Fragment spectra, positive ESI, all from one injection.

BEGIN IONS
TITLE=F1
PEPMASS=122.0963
92.0506 380 C6H6N+ loss of C2H6
99.9551 225
101.0006 211
103.9564 246
106.0658 626 C7H8N+ loss of CH4
106.0839 387
107.0714 999
108.0767 422
120.0785 324
END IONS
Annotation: Tentatively N,N-Dimethylaniline, CN(C)c1ccccc1 (C8H11N, [M+H]+). Likely class: Pyridines and derivatives. It comes off at 8.1 min.
Structure candidates for C8H11N [M+H]+, most likely first: 56% N,N-Dimethylaniline, CN(C)c1ccccc1 | 5% 2,4,6-Trimethylpyridine, Cc1cc(C)nc(C)c1 | 39% not listed

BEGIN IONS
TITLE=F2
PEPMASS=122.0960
92.0467 169
101.9188 287
106.0645 999 C7H8N+ loss of CH4
107.0713 297
108.0734 192
122.0978 255 precursor
END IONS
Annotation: Tentatively N,N-Dimethylaniline, CN(C)c1ccccc1 (C8H11N, [M+H]+). It comes off at 8.1 min.
Structure candidates for C8H11N [M+H]+, most likely first: 60% N,N-Dimethylaniline, CN(C)c1ccccc1 | 5% 3,5-dimethyl-2-methylidene-1H-pyridine, C=C1NC=C(C)C=C1C | 3% 2-Ethyl-5-methylpyridine, CCc1ccc(C)cn1 | 32% not listed

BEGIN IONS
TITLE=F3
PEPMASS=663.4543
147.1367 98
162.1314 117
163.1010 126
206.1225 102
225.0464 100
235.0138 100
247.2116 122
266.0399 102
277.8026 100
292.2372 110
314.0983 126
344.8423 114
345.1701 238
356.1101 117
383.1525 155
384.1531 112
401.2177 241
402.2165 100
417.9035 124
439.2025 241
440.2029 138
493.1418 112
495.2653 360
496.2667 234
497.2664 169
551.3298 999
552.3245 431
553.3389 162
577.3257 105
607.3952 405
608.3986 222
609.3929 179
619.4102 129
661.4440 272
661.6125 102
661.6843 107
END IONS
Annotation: Ion C42H64O4P+, likely [M+H]+ of C42H63O4P; structure open. It comes off at 8.2 min.

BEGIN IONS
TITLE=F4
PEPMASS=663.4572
100.0466 129
124.9092 126
152.0416 138
178.0366 129
196.9225 135
201.2079 138
224.2287 129
251.0473 158
312.3050 129
327.0721 138
328.0673 224
334.9236 181
344.2656 135
345.1572 207 C20H26O3P+
363.1656 141
381.2727 129
383.1436 187 C22H24O4P+
384.1464 132
401.0086 144
439.2037 368 C26H32O4P+
440.1930 195
495.2606 844 C30H40O4P+
496.2707 296
524.5161 149
551.3220 999 C34H48O4P+
552.3281 370
606.0773 129
607.3851 413 C38H56O4P+ loss of C4H8
608.3983 192
609.4075 187 C38H58O4P+ loss of C4H6
619.4780 129
623.5179 141
660.4689 178
661.4515 428
661.7961 155
663.4507 293 precursor
END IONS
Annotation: Tentatively Tris(2,4-di-tert-butylphenyl)phosphate, CC(C)(C)c1ccc(OP(=O)(Oc2ccc(C(C)(C)C)cc2C(C)(C)C)Oc2ccc(C(C)(C)C)cc2C(C)(C)C)c(C(C)(C)C)c1 (C42H63O4P, [M+H]+). Likely class: Organic phosphoric acids and derivatives. It comes off at 8.2 min.
Structure candidates for C42H63O4P [M+H]+, most likely first: 52% Tris(2,4-di-tert-butylphenyl)phosphate, CC(C)(C)c1ccc(OP(=O)(Oc2ccc(C(C)(C)C)cc2C(C)(C)C)Oc2ccc(C(C)(C)C)cc2C(C)(C)C)c(C(C)(C)C)c1 | 5% tris(2,6-ditert-butylphenyl) phosphate, CC(C)(C)c1cccc(C(C)(C)C)c1OP(=O)(Oc1c(C(C)(C)C)cccc1C(C)(C)C)Oc1c(C(C)(C)C)cccc1C(C)(C)C | 5% CC(C)(C)c1cc(OP(=O)(Oc2ccc(C(C)(C)C)cc2C(C)(C)C)Oc2ccc(C(C)(C)C)cc2C(C)(C)C)cc(C(C)(C)C)c1 | 4% tris(2,5-ditert-butylphenyl) phosphate, CC(C)(C)c1ccc(C(C)(C)C)c(OP(=O)(Oc2cc(C(C)(C)C)ccc2C(C)(C)C)Oc2cc(C(C)(C)C)ccc2C(C)(C)C)c1 | 34% not listed

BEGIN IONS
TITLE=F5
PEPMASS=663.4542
164.1575 136
199.0287 139
201.1346 156
203.0871 143 C16H11+
223.9815 126
225.1478 129
251.0455 146
251.2083 166
254.1888 190
256.0868 136
263.2228 150
277.1559 163
311.2890 221
327.0793 173
345.1651 306 C27H21+
346.1556 160
359.1966 150
360.8621 173
401.2223 204 C24H34O3P+
425.1325 150
439.1936 173
440.2096 241
447.2921 129
495.2625 999 C30H40O4P+
496.2677 248
509.3208 160 C32H46O3P+
529.7673 139
549.2298 139
551.3225 285 C34H48O4P+
552.3411 408
607.3932 445 C38H56O4P+ loss of C4H8
608.3939 146
609.3857 136
640.4405 150
661.4680 235
663.4492 194 precursor
END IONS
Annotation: Tentatively Tris(2,4-di-tert-butylphenyl)phosphate, CC(C)(C)c1ccc(OP(=O)(Oc2ccc(C(C)(C)C)cc2C(C)(C)C)Oc2ccc(C(C)(C)C)cc2C(C)(C)C)c(C(C)(C)C)c1 or a related isomer (C42H63O4P, [M+H]+). It comes off at 8.1 min.
Structure candidates for C42H63O4P [M+H]+, most likely first: 45% Tris(2,4-di-tert-butylphenyl)phosphate, CC(C)(C)c1ccc(OP(=O)(Oc2ccc(C(C)(C)C)cc2C(C)(C)C)Oc2ccc(C(C)(C)C)cc2C(C)(C)C)c(C(C)(C)C)c1 | 5% tris(2,6-ditert-butylphenyl) phosphate, CC(C)(C)c1cccc(C(C)(C)C)c1OP(=O)(Oc1c(C(C)(C)C)cccc1C(C)(C)C)Oc1c(C(C)(C)C)cccc1C(C)(C)C | 50% not listed

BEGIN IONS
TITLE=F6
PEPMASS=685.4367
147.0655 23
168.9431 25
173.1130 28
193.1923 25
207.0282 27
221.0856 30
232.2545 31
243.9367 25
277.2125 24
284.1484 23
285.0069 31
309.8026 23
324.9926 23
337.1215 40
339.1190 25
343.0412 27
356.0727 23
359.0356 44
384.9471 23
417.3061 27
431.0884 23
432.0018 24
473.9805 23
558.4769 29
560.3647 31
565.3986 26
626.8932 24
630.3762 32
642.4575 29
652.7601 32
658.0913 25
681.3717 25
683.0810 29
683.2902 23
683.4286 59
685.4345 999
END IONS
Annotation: The ion is C42H63NaO4P+. This ion alone may not settle the call. It comes off at 8.3 min.

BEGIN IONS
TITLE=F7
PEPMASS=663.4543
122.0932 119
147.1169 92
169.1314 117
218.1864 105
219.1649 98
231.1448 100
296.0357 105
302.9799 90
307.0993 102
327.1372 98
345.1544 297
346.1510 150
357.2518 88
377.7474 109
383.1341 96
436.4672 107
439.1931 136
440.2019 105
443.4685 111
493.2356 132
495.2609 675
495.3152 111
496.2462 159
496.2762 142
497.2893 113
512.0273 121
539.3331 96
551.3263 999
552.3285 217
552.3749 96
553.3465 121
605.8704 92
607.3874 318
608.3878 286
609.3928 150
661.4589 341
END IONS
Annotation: The ion is C42H64O4P+. It comes off at 8.2 min.

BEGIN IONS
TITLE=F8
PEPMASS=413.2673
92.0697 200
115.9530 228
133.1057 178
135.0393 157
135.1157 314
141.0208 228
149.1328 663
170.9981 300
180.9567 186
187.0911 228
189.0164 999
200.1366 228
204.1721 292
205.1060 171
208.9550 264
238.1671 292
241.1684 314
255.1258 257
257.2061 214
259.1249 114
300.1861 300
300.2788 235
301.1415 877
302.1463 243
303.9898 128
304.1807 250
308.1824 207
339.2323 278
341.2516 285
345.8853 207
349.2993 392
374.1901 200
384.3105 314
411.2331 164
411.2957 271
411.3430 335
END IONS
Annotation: Ion formula probably C24H38NaO4+. A better scan would help confirm this. It comes off at 8.1 min.

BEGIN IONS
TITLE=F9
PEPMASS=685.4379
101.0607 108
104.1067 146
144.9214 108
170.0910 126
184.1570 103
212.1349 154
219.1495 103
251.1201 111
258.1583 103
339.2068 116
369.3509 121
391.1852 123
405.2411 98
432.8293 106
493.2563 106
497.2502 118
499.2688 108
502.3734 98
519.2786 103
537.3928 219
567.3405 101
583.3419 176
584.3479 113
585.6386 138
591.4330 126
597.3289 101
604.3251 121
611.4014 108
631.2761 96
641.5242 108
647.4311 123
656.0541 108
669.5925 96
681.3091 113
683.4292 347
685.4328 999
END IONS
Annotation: Ion formula probably C42H63NaO4P+. This ion alone may not settle the call. It comes off at 8.0 min.

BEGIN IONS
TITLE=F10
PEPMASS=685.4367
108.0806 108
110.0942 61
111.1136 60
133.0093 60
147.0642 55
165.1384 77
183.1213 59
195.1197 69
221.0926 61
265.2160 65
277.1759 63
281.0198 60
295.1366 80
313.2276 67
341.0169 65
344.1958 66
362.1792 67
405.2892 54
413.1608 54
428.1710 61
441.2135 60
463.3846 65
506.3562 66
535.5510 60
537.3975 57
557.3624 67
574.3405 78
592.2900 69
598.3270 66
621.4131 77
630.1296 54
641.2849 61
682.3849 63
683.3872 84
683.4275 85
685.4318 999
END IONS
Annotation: The ion is C42H63NaO4P+. This ion alone may not settle the call. It comes off at 8.2 min.

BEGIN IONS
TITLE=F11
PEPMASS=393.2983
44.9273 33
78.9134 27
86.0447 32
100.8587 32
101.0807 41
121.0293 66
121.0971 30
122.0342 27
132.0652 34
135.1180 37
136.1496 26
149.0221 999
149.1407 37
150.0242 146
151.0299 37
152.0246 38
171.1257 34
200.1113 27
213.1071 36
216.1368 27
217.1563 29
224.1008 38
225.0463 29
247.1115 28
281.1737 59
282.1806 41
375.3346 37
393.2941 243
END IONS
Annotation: Ion formula probably C22H42NaO4+. A better scan would help confirm this. It comes off at 8.0 min.

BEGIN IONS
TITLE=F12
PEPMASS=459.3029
95.0545 98
96.0506 75
105.0714 92 C8H9+
107.0639 87
111.0798 89
117.0700 80 C9H9+
123.1115 169
141.0032 92
147.1090 85
147.1224 73
159.0166 163
204.1803 76
211.0661 90
220.0782 106
223.1152 119
225.0369 87
232.2327 96
235.0495 999 C12H12O3P+
235.0927 89
236.0213 99
236.0563 94
286.2620 87
290.9756 76
291.1138 857 C16H20O3P+
291.1828 75
292.1172 355
292.2740 87
293.1081 121
293.1169 112
347.1770 751 C20H28O3P+
348.1727 121
366.2086 78
442.4133 87
457.2599 92
457.3434 310
457.4684 75
END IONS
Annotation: Ion C28H44O3P+, likely [M+H]+ of C28H43O3P; structure open. Likely class: Benzene and substituted derivatives. A better scan would help confirm this. It comes off at 8.2 min.
Structure candidates for C28H43O3P [M+H]+, most likely first: 44% bis(2,4-ditert-butylphenyl) hydrogen phosphite, CC(C)(C)c1ccc(OP(O)Oc2ccc(C(C)(C)C)cc2C(C)(C)C)c(C(C)(C)C)c1 | 3% bis(3,5-ditert-butylphenyl) hydrogen phosphite, CC(C)(C)c1cc(OP(O)Oc2cc(C(C)(C)C)cc(C(C)(C)C)c2)cc(C(C)(C)C)c1 | 3% bis(3,4-ditert-butylphenyl) hydrogen phosphite, CC(C)(C)c1ccc(OP(O)Oc2ccc(C(C)(C)C)c(C(C)(C)C)c2)cc1C(C)(C)C | 50% not listed

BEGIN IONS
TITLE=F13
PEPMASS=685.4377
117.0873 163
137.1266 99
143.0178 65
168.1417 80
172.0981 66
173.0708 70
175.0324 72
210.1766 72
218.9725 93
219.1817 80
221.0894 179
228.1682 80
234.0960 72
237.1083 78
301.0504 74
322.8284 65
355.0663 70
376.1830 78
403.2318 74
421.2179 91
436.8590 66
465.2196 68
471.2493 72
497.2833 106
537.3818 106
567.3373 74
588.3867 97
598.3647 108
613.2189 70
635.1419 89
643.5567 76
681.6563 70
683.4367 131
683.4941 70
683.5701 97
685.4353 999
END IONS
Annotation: Ion formula probably C42H63NaO4P+. This ion alone may not settle the call. It comes off at 8.2 min.

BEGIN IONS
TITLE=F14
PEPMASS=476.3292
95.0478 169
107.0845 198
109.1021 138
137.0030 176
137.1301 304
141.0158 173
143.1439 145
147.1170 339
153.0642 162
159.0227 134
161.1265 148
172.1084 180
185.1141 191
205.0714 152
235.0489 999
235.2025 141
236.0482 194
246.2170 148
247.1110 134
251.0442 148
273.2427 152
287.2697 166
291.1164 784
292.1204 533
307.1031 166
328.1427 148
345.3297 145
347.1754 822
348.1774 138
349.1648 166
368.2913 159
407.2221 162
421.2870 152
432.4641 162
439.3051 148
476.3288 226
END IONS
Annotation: The ion is C28H47NO3P+. A better scan would help confirm this. It comes off at 8.2 min.

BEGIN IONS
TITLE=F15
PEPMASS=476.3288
48.0523 30
96.0206 29
103.0512 30
109.1022 32
133.1148 31
135.1202 29
137.0031 30
141.0098 91
147.1193 129
159.0190 52 C6H8O3P+
161.1273 29
190.1281 29
215.0795 45
215.7651 35
217.0417 46
235.0504 819 C12H12O3P+
236.0530 178
237.0599 28
250.2846 29
263.9433 39
291.1117 549 C16H20O3P+
292.1192 170
293.1185 54
309.1213 41
345.7814 30
346.6888 32
347.1747 999 C20H28O3P+
347.6679 31
348.1801 320
349.1798 69
365.1698 29
384.3415 29
403.2348 95 C24H36O3P+ loss of C4H11N
404.2360 32
419.2146 31
473.3549 38
END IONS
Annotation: Tentatively bis(2,4-ditert-butylphenyl) hydrogen phosphite, CC(C)(C)c1ccc(OP(O)Oc2ccc(C(C)(C)C)cc2C(C)(C)C)c(C(C)(C)C)c1 (C28H43O3P, [M+NH4]+). Likely class: Benzene and substituted derivatives. It comes off at 8.1 min.
Structure candidates for C28H43O3P [M+NH4]+, most likely first: 55% bis(2,4-ditert-butylphenyl) hydrogen phosphite, CC(C)(C)c1ccc(OP(O)Oc2ccc(C(C)(C)C)cc2C(C)(C)C)c(C(C)(C)C)c1 | 45% not listed

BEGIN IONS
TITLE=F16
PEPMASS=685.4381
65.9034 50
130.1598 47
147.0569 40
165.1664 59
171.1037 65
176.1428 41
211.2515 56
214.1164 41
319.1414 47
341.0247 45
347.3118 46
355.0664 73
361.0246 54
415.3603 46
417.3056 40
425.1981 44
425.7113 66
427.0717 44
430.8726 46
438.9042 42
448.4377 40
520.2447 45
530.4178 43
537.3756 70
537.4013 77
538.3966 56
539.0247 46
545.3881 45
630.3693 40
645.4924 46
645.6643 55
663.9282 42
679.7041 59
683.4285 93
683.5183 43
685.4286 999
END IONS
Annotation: The ion is C42H63NaO4P+. This ion alone may not settle the call. It comes off at 8.3 min.

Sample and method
Acquired on: maXis
Preparation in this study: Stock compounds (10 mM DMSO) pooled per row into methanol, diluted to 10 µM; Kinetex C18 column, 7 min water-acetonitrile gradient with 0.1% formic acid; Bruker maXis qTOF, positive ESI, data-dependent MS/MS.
Dose: 10 µM
Extract: methanol
Run type: standard
Project: NIH Pharmacologically Active Library
